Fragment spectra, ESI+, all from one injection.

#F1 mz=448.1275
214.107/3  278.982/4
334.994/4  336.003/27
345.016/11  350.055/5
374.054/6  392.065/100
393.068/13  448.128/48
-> Likely metal adduct ion. Estimated probability 0.50. Eluted at 7.5 min.

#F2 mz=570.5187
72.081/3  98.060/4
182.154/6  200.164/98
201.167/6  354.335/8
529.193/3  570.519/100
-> Ranked ion formulas (unconfirmed): C33H68N3O4+ (82% of fragment height). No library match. Eluted at 7.6 min.

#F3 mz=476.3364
57.070/18(C4H9+)  69.070/78(C5H9+)
81.070/10(C6H9+)  83.085/25(C6H11+)
85.065/16(C5H9O+)  95.085/7(C7H11+)
125.132/32(C9H17+)  127.075/13(C7H11O2+)
135.080/9(C9H11O+)  161.132/9(C12H17+)
191.106/11(C12H15O2+)  245.152/10(C16H21O2+)
255.210/7(C19H27+)  273.221/18(C19H29O+)
315.231/100(C21H31O2+)  316.234/13
333.241/10(C21H33O3+)  417.260/7
-> Tentatively Chaxine B, CC(C)C(C)C=CC(C)C1CCC2C(=CC(=O)OC3(C)CCC(O)CC3=O)C(=O)CCC21C or a related isomer (C28H42O5, [M+NH4]+). Estimated probability 0.51. Eluted at 7.6 min.
Ranked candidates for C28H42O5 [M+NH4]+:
- Chaxine B, CC(C)C(C)C=CC(C)C1CCC2C(=CC(=O)OC3(C)CCC(O)CC3=O)C(=O)CCC21C, p=0.33
- CC(C)C(C)C=CC(C)C1CCC2C(=CC(=O)OC3CCC(C)(O)C(=O)C3)C(=O)CCC21C, p=0.14
- not listed, p=0.53

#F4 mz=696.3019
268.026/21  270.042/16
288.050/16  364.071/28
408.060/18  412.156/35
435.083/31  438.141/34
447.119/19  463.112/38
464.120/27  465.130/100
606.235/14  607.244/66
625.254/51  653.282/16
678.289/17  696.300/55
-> No confident formula. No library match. Eluted at 7.6 min.

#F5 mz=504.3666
57.070/12(C4H9+)  67.054/3
69.070/57(C5H9+)  81.070/4
83.085/19(C6H11+)  125.132/25(C9H17+)
127.075/7(C7H11O2+)  133.101/17(C10H13+)
134.104/10  149.096/5(C10H13O+)
191.106/5(C12H15O2+)  192.060/3
245.153/7(C16H21O2+)  315.231/100(C21H31O2+)
316.234/11  320.222/5(C19H30NO3+)
333.241/8(C21H33O3+)  463.273/15
-> C30H50NO5+; most likely C30H46O5 as [M+NH4]+. No structure assigned. Estimated probability 0.84. Eluted at 7.6 min.

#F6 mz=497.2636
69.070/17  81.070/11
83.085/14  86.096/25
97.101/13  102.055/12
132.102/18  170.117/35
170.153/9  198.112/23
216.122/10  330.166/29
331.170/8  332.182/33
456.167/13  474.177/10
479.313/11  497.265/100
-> By mass alone: 170.153 C10H20NO+, 170.117 C9H16NO2+, 132.102 C6H14NO2+, 102.055 C4H8NO2+, 97.101 C7H13+, 86.096 C5H12N+, 83.085 C6H11+, 81.070 C6H9+, 69.070 C5H9+. No confident formula. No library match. Eluted at 7.6 min.

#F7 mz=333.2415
57.070/22(C4H9+)  69.070/100(C5H9+)
81.070/12(C6H9+)  83.085/29(C6H11+)
93.070/14(C7H9+)  95.085/15(C7H11+)
107.085/16(C8H11+)  109.101/12(C8H13+)
125.132/22(C9H17+)  149.132/40(C11H17+)
163.148/16(C12H19+)  191.106/20(C12H15O2+)
270.042/43  287.054/13
288.052/48  293.057/73
311.068/16  315.231/50(C21H31O2+ (loss of H2O))
-> C21H33O3+; most likely C21H32O3 as [M+H]+. No structure assigned. Estimated probability 0.87. Eluted at 7.6 min.
Ranked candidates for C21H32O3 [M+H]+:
- Demethylincisterol A3, CC(C)C(C)C=CC(C)C1CCC2C3=CC(=O)OC3(O)CCC21C, p=0.10
- Camphosterol A, CC(C=CC(C)C1CCC2C3=CC(=O)OC3CCC21C)C(C)CO, p=0.05
- not listed, p=0.85

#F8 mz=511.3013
69.070/3  123.080/5(C8H11O+)
179.143/7(C12H19O+)  184.169/3
265.179/11(C16H25O3+)  321.241/85(C20H33O3+)
322.244/24  385.234/30(C22H34NaO4+)
386.236/4  511.300/100(C29H44NaO6+ precursor)
-> C29H44NaO6+; most likely C29H44O6 as [M+Na]+. No structure assigned. Likely class: Steroids and steroid derivatives. A better scan would help confirm this. Estimated probability 0.88. Eluted at 7.6 min.
Ranked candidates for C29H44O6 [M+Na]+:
- CC(C)C1=CC(=O)OC1C(O)C(C)C1CCC2C3CC(=O)C4CC(O)C(O)CC4(C)C3CCC12C, p=0.28
- not listed, p=0.72

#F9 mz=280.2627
55.054/18(C4H7+)  67.054/53(C5H7+)
69.070/46(C5H9+)  81.070/96(C6H9+)
83.085/46(C6H11+)  95.085/100(C7H11+)
97.101/32(C7H13+)  109.101/66(C8H13+)
114.091/16(C6H12NO+)  121.101/23(C9H13+)
123.116/40(C9H15+)  133.101/19(C10H13+)
135.116/19(C10H15+)  137.132/19(C10H17+)
149.132/19(C11H17+)  245.226/51(C18H29+ (loss of H2O + NH3))
263.236/84(C18H31O+ (loss of NH3))  280.262/79(C18H34NO+ precursor)
-> A weak lead: FA 18:2 amide, C18H33NO, [M+H]+. Estimated probability 0.66. Eluted at 7.6 min.

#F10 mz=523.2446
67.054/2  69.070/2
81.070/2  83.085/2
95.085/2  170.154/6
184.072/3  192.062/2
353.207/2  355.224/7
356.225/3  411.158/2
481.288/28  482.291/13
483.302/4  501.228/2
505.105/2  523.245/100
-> Ion formula probably C32H36NaO5+. Another ion of the same compound would help confirm this. Eluted at 7.7 min.

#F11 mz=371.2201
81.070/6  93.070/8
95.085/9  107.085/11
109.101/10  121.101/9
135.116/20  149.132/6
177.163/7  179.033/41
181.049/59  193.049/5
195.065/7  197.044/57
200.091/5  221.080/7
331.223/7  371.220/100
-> By mass alone: 149.132 C11H17+, 135.116 C10H15+, 121.101 C9H13+, 109.101 C8H13+, 107.085 C8H11+, 95.085 C7H11+, 93.070 C7H9+, 81.070 C6H9+. No confident formula. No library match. Eluted at 7.7 min.

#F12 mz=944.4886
107.049/9(C7H7O+)  133.064/5(C9H9O+)
135.080/100(C9H11O+)  136.083/4
147.080/3  161.096/3
173.096/19(C12H13O+)  191.106/29(C12H15O2+)
209.117/36(C12H17O3+)  285.148/3
325.179/15(C21H25O3+)  493.256/7(C30H37O6+)
-> C57H70NO11+; most likely C57H66O11 as [M+NH4]+. No structure assigned. Estimated probability 0.85. Eluted at 7.7 min.
Ranked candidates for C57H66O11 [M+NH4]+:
- CC(C)(c1ccc(OCC(O)CO)cc1)c1ccc(OCC(O)COc2ccc(C(C)(C)c3ccc(OCC(O)COc4ccc(C(C)(C)c5ccc(OCC6CO6)cc5)cc4)cc3)cc2)cc1 (in silico), p=0.16
- not listed, p=0.84

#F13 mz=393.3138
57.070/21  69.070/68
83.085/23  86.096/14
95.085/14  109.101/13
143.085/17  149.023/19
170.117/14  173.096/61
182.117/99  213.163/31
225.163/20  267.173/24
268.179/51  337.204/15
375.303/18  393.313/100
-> Mass differences fit H2O to 375.303. By mass alone: 170.117 C9H16NO2+, 143.085 C11H11+, 109.101 C8H13+, 95.085 C7H11+, 86.096 C5H12N+, 83.085 C6H11+, 69.070 C5H9+, 57.070 C4H9+. No confident formula. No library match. Eluted at 7.7 min.

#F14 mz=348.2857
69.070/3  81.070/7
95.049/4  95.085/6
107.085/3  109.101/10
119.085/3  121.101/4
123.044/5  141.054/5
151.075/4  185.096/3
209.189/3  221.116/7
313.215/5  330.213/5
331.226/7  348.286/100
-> By mass alone: 141.054 C7H9O3+, 123.044 C7H7O2+, 121.101 C9H13+, 119.085 C9H11+, 109.101 C8H13+, 107.085 C8H11+, 95.085 C7H11+, 95.049 C6H7O+, 81.070 C6H9+, 69.070 C5H9+. No confident formula. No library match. Eluted at 7.7 min.

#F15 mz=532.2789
69.070/4  74.096/10(C4H12N+)
85.064/5(C5H9O+)  119.085/12(C9H11+)
133.101/34(C10H13+)  134.104/17
149.096/8(C10H13O+)  171.101/6(C9H15O3+)
189.112/5(C9H17O4+)  212.044/77(C8H12ClNNaO2+)
253.071/7  321.241/12(C20H33O3+)
330.166/11(C17H25NNaO4+)  332.182/12(C17H27NNaO4+)
343.223/100(C20H32NaO3+)  344.226/10
496.302/48(C28H43NNaO5+ (loss of HCl))  497.305/7
-> Ion formula probably C28H44ClNNaO5+. Estimated probability 0.65. Eluted at 7.7 min.

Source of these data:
Source: Alternaria
Mass spectrometer: Q Exactive
Time: 3 weeks
Extract: ethyl acetate
Material: fungal culture extract
Method: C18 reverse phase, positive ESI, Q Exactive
Data set: Chemical and Genetic Fungal Diversity
Accession: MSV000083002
